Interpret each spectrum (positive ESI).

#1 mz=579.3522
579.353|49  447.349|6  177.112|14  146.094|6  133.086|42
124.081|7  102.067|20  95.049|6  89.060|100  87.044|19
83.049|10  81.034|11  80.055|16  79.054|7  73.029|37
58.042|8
Ion formula probably C32H51O9+. This scan alone may not settle the call. Confidence 0.77. Eluted at 240 s.
Peak assignments: 579.353 C32H51O9+ (precursor); 447.349 C28H47O4+; 95.049 C6H7O+; 87.044 C4H7O2+; 83.049 C5H7O+; 81.034 C5H5O+; 79.054 C6H7+; 73.029 C3H5O2+

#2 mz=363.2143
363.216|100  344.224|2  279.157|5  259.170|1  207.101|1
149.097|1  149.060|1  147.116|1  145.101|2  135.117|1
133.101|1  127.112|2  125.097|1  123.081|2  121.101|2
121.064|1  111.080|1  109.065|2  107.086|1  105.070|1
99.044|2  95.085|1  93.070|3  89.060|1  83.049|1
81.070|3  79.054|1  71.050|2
Ion formula probably C21H31O5+. This scan alone may not settle the call. Confidence 0.66. Eluted at 241 s.
Peak assignments: 363.216 C21H31O5+ (precursor); 259.170 C17H23O2+; 207.101 C12H15O3+; 149.097 C10H13O+; 149.060 C9H9O2+; 147.116 C11H15+; 145.101 C11H13+; 135.117 C10H15+; 133.101 C10H13+; 127.112 C8H15O+; 125.097 C8H13O+; 123.081 C8H11O+; 121.101 C9H13+; 121.064 C8H9O+; 111.080 C7H11O+; 109.065 C7H9O+; 107.086 C8H11+; 105.070 C8H9+; 99.044 C5H7O2+; 95.085 C7H11+; 93.070 C7H9+; 83.049 C5H7O+; 81.070 C6H9+; 79.054 C6H7+; 71.050 C4H7O+

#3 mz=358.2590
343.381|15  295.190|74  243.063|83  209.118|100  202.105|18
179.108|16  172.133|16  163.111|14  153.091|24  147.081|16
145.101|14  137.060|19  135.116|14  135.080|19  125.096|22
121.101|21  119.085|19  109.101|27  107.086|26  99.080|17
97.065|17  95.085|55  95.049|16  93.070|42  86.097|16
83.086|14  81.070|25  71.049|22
By mass alone: 145.101 C11H13+, 135.116 C10H15+, 121.101 C9H13+, 119.085 C9H11+, 109.101 C8H13+, 107.086 C8H11+, 97.065 C6H9O+, 95.085 C7H11+, 95.049 C6H7O+, 93.070 C7H9+, 86.097 C5H12N+, 83.086 C6H11+, 81.070 C6H9+, 71.049 C4H7O+. No confident formula. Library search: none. Eluted at 241 s.

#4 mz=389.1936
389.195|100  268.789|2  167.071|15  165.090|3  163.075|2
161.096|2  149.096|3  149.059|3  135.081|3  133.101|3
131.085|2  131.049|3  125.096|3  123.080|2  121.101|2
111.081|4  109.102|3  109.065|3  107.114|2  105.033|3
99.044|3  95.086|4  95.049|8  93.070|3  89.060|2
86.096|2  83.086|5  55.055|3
By mass alone: 167.071 C9H11O3+, 135.081 C9H11O+, 133.101 C10H13+, 131.085 C10H11+, 125.096 C8H13O+, 121.101 C9H13+, 111.081 C7H11O+, 109.102 C8H13+, 109.065 C7H9O+, 99.044 C5H7O2+, 95.086 C7H11+, 95.049 C6H7O+, 93.070 C7H9+, 89.060 C4H9O2+, 86.096 C5H12N+, 83.086 C6H11+, 55.055 C4H7+. No confident formula. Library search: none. Eluted at 242 s.

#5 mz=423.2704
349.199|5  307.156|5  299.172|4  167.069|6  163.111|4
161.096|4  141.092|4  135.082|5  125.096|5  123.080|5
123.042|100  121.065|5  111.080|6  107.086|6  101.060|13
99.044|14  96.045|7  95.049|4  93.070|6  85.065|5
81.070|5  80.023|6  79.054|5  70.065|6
Ion formula probably C22H40NaO6+. Confidence 0.51. Eluted at 242 s.
Peak assignments: 349.199 C18H30NaO5+ (C4H10O lost); 167.069 C7H12NaO3+; 163.111 C11H15O+; 161.096 C11H13O+; 141.092 C8H13O2+; 125.096 C8H13O+; 123.080 C8H11O+; 123.042 C5H8NaO2+; 121.065 C8H9O+; 111.080 C7H11O+; 107.086 C8H11+; 101.060 C5H9O2+; 99.044 C5H7O2+; 95.049 C6H7O+; 93.070 C7H9+; 85.065 C5H9O+; 81.070 C6H9+; 79.054 C6H7+

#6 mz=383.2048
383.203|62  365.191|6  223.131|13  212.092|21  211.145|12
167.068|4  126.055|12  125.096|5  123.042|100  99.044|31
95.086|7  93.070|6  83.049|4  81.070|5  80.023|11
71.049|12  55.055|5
By mass alone: 126.055 C6H8NO2+, 99.044 C5H7O2+, 95.086 C7H11+, 93.070 C7H9+, 71.049 C4H7O+. No confident formula. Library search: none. Eluted at 243 s.

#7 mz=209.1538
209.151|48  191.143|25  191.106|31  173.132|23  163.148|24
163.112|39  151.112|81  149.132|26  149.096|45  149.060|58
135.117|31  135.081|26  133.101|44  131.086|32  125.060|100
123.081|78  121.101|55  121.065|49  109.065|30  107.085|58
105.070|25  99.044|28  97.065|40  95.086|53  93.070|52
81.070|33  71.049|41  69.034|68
Likely formula C13H20O2 ([M+H]+, ion C13H21O2+). Confidence 0.76. Eluted at 243 s.
Peak assignments: 191.143 C13H19O+ (H2O lost); 173.132 C13H17+ (2 H2O lost); 163.148 C12H19+ (CH2O2 lost); 163.112 C11H15O+ (C2H6O lost); 151.112 C10H15O+ (C3H6O lost); 149.132 C11H17+ (C2H4O2 lost); 149.096 C10H13O+ (C3H8O lost); 135.117 C10H15+ (C3H6O2 lost); 135.081 C9H11O+ (C4H10O lost); 133.101 C10H13+ (C3H8O2 lost); 131.086 C10H11+ (C3H10O2 lost); 125.060 C7H9O2+ (C6H12 lost); 123.081 C8H11O+ (C5H10O lost); 121.101 C9H13+ (C4H8O2 lost); 121.065 C8H9O+ (C5H12O lost); 109.065 C7H9O+; 107.085 C8H11+; 105.070 C8H9+; 99.044 C5H7O2+; 97.065 C6H9O+; 95.086 C7H11+; 93.070 C7H9+; 81.070 C6H9+; 71.049 C4H7O+; 69.034 C4H5O+
Chance of each structure for C13H20O2 [M+H]+: CC(=O)C=CC12OC1(C)CCCC2(C)C, p=10%; hydroxy-beta-ionone, CC(=O)C=CC1=C(C)CC(O)CC1(C)C, p=5%; other, p=85%

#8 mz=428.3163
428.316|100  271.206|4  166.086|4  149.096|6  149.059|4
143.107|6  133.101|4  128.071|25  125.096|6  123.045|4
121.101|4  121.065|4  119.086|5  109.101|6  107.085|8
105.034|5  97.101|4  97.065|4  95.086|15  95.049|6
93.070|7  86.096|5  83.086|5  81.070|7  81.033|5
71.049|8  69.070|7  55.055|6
Ion formula probably C27H42NO3+. This scan alone may not settle the call. Confidence 0.86. Eluted at 244 s.
Peak assignments: 428.316 C27H42NO3+ (precursor); 271.206 C19H27O+; 166.086 C9H12NO2+; 149.096 C10H13O+; 149.059 C9H9O2+; 143.107 C8H15O2+; 133.101 C10H13+; 128.071 C6H10NO2+; 125.096 C8H13O+; 123.045 C7H7O2+; 121.101 C9H13+; 121.065 C8H9O+; 119.086 C9H11+; 109.101 C8H13+; 107.085 C8H11+; 105.034 C7H5O+; 97.101 C7H13+; 97.065 C6H9O+; 95.086 C7H11+; 95.049 C6H7O+; 93.070 C7H9+; 86.096 C5H12N+; 83.086 C6H11+; 81.070 C6H9+; 81.033 C5H5O+; 71.049 C4H7O+; 69.070 C5H9+; 55.055 C4H7+

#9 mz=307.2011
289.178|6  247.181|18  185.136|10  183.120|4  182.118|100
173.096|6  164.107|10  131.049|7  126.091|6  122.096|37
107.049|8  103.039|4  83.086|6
Precursor loses C2H4O2 to 247.181. By mass alone: 164.107 C10H14NO+, 126.091 C7H12NO+, 122.096 C8H12N+, 107.049 C7H7O+, 83.086 C6H11+. Tentative formulas, best first: C17H27N2O3+ (87% of fragment height). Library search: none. Eluted at 245 s.

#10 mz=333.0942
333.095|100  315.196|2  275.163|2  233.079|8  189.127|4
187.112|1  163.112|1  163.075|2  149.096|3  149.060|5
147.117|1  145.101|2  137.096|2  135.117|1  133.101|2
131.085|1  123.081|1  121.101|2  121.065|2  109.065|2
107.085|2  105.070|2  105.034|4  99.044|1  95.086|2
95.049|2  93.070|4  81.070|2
Tentative formulas, best first: C10H22O10P+ (81% of fragment height); C15H18NaO7+ (91% of fragment height); C12H22KO8+ (85% of fragment height). The first would be C10H21O10P as [M+H]+. Under C10H22O10P+: peaks explained: 233.079 C6H18O7P+, 163.075 C10H11O2+, 149.096 C10H13O+, 149.060 C9H9O2+, 137.096 C9H13O+, 135.117 C10H15+, 133.101 C10H13+, 131.085 C10H11+, 123.081 C8H11O+, 121.101 C9H13+, 121.065 C8H9O+, 109.065 C7H9O+, 107.085 C8H11+, 105.070 C8H9+, 105.034 C7H5O+, 99.044 C5H7O2+, 95.086 C7H11+, 95.049 C6H7O+, 93.070 C7H9+, 81.070 C6H9+. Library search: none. Eluted at 245 s.

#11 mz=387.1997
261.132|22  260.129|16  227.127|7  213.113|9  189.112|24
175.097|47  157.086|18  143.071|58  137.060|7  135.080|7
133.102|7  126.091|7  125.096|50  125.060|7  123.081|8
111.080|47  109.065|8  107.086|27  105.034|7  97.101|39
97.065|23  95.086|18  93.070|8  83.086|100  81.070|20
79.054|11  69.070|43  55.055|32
Likely formula C19H30O8 ([M+H]+, ion C19H31O8+). Confidence 0.77. Eluted at 246 s.
Peak assignments: 227.127 C12H19O4+; 213.113 C11H17O4+; 189.112 C9H17O4+; 175.097 C8H15O4+; 157.086 C8H13O3+; 143.071 C7H11O3+; 137.060 C8H9O2+; 135.080 C9H11O+; 133.102 C10H13+; 125.096 C8H13O+; 125.060 C7H9O2+; 123.081 C8H11O+; 111.080 C7H11O+; 109.065 C7H9O+; 107.086 C8H11+; 105.034 C7H5O+; 97.101 C7H13+; 97.065 C6H9O+; 95.086 C7H11+; 93.070 C7H9+; 83.086 C6H11+; 81.070 C6H9+; 79.054 C6H7+; 69.070 C5H9+; 55.055 C4H7+

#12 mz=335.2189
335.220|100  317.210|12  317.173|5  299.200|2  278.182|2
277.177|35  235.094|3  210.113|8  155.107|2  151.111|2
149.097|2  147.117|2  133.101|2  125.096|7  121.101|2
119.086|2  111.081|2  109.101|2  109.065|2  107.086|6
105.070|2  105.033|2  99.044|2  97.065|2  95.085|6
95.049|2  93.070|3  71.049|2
Likely formula C18H32O4 ([M+Na]+, ion C18H32NaO4+). This scan alone may not settle the call. Confidence 0.90. Eluted at 246 s.
Peak assignments: 335.220 C18H32NaO4+ (precursor); 317.210 C18H30NaO3+ (H2O lost); 277.177 C15H26NaO3+ (C3H6O lost); 235.094 C11H16NaO4+; 155.107 C9H15O2+; 151.111 C10H15O+; 149.097 C10H13O+; 147.117 C11H15+; 133.101 C10H13+; 125.096 C8H13O+; 121.101 C9H13+; 119.086 C9H11+; 111.081 C7H11O+; 109.101 C8H13+; 109.065 C7H9O+; 107.086 C8H11+; 105.070 C8H9+; 105.033 C7H5O+; 99.044 C5H7O2+; 97.065 C6H9O+; 95.085 C7H11+; 95.049 C6H7O+; 93.070 C7H9+; 71.049 C4H7O+

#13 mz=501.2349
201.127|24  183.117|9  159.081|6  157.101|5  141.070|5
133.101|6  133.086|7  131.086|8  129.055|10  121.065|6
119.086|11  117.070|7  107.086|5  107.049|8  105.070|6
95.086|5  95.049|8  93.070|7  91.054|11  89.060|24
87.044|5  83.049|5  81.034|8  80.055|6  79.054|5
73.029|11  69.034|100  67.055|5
By mass alone: 141.070 C11H9+, 133.101 C10H13+, 133.086 C6H13O3+, 131.086 C10H11+, 129.055 C6H9O3+, 121.065 C8H9O+, 119.086 C9H11+, 117.070 C9H9+, 107.086 C8H11+, 105.070 C8H9+, 95.049 C6H7O+, 93.070 C7H9+, 91.054 C7H7+, 89.060 C4H9O2+, 87.044 C4H7O2+, 83.049 C5H7O+, 81.034 C5H5O+, 79.054 C6H7+, 73.029 C3H5O2+, 69.034 C4H5O+. Tentative formulas, best first: C23H38N2O8P+ (96% of fragment height). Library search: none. Eluted at 247 s.

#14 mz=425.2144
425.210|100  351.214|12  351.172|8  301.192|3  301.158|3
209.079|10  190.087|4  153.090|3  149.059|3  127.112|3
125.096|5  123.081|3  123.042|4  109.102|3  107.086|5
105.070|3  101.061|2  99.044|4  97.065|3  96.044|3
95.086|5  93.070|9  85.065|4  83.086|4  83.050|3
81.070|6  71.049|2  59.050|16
Precursor loses C2H2O3 to 351.214. By mass alone: 127.112 C8H15O+, 125.096 C8H13O+, 123.081 C8H11O+, 109.102 C8H13+, 107.086 C8H11+, 105.070 C8H9+, 99.044 C5H7O2+, 97.065 C6H9O+, 96.044 C5H6NO+, 95.086 C7H11+, 93.070 C7H9+, 85.065 C5H9O+, 83.086 C6H11+, 83.050 C5H7O+, 81.070 C6H9+, 71.049 C4H7O+, 59.050 C3H7O+. No confident formula. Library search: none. Eluted at 247 s.

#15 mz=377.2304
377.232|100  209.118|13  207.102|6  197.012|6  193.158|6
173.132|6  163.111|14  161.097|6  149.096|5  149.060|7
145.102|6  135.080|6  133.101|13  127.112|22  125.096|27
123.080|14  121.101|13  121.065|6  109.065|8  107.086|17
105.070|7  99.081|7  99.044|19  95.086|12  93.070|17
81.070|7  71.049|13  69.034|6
By mass alone: 173.132 C13H17+, 149.096 C10H13O+, 145.102 C11H13+, 133.101 C10H13+, 127.112 C8H15O+, 125.096 C8H13O+, 123.080 C8H11O+, 121.101 C9H13+, 121.065 C8H9O+, 109.065 C7H9O+, 107.086 C8H11+, 105.070 C8H9+, 99.081 C6H11O+, 99.044 C5H7O2+, 95.086 C7H11+, 93.070 C7H9+, 81.070 C6H9+, 71.049 C4H7O+, 69.034 C4H5O+. No confident formula. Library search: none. Eluted at 248 s.

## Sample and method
Species: Homo sapiens
Instrument: Q Exactive
Method: C18 RP-UHPLC Q Exactive positive
Material: feces
Swab type: S2
Extract: 100% water
Project: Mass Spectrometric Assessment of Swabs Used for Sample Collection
